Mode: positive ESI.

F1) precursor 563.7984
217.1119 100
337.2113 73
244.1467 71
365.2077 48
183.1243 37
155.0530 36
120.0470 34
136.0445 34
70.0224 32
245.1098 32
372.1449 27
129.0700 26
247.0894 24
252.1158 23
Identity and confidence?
No annotation. It comes off at 3.2 min.

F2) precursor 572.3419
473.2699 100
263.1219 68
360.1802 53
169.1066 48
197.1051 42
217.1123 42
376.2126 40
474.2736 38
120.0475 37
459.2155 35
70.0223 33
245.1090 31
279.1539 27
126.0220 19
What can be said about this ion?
Unknown. It comes off at 3.3 min.

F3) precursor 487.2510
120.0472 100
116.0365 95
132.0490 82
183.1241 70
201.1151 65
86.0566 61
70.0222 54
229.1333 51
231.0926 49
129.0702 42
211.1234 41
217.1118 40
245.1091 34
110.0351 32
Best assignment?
Unassigned. It comes off at 3.3 min.

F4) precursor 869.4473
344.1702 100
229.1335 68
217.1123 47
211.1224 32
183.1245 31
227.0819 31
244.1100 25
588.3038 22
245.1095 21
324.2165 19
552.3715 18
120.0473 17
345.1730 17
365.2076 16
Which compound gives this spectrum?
Unassigned. It comes off at 3.3 min.

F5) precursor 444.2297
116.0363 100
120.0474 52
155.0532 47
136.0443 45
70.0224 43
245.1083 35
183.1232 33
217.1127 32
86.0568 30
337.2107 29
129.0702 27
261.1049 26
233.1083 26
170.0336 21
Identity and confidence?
No annotation. It comes off at 3.3 min.

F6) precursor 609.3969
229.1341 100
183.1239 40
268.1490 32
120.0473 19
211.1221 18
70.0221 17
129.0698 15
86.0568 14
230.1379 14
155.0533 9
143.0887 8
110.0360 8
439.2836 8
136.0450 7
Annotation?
No annotation. It comes off at 3.4 min.

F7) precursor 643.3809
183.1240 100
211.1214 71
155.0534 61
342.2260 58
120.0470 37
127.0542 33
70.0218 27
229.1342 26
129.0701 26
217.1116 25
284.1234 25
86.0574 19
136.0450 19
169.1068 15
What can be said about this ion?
Low-mass fragments fit 127.0542 C10H7+. It comes off at 3.4 min.

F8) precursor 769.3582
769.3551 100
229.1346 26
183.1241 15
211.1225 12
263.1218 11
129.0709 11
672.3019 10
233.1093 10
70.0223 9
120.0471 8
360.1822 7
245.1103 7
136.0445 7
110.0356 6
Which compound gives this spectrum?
No confident match or formula. It comes off at 3.5 min.

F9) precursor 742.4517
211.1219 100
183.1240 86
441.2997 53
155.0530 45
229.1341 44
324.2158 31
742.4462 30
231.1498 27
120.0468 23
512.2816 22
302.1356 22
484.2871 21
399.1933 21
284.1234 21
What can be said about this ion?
No confident match or formula. It comes off at 3.5 min.

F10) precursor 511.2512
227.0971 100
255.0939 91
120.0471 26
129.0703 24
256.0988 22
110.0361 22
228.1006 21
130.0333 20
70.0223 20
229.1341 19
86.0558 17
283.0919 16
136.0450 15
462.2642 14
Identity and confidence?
No confident match or formula. It comes off at 3.6 min.

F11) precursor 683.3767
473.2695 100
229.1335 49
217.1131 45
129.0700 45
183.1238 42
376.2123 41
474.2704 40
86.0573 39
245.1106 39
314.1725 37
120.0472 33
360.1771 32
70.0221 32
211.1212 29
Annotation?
Not annotated. It comes off at 3.6 min.

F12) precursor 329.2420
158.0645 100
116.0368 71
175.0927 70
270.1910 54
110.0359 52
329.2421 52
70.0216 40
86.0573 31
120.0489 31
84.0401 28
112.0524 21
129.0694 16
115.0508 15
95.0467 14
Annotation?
No annotation. It comes off at 3.7 min.

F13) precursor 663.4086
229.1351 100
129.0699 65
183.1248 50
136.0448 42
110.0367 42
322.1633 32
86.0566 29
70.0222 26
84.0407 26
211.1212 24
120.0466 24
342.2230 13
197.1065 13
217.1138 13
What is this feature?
Unassigned. It comes off at 3.7 min.

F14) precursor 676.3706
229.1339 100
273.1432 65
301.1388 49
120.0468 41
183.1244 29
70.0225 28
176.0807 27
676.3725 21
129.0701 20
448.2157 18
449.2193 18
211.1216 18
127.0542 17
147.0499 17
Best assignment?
Low-mass fragments fit 127.0542 C10H7+. It comes off at 3.7 min.

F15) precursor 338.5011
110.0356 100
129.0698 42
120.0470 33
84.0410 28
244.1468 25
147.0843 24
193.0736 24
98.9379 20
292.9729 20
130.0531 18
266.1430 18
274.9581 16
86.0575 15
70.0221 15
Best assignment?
Unassigned. It comes off at 3.7 min.

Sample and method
Sample origin: Paenibacillus
Acquired on: impact HD
Sample metadata: time: 96 h; material: bacterial culture extract; medium: Nutrient Broth
Title: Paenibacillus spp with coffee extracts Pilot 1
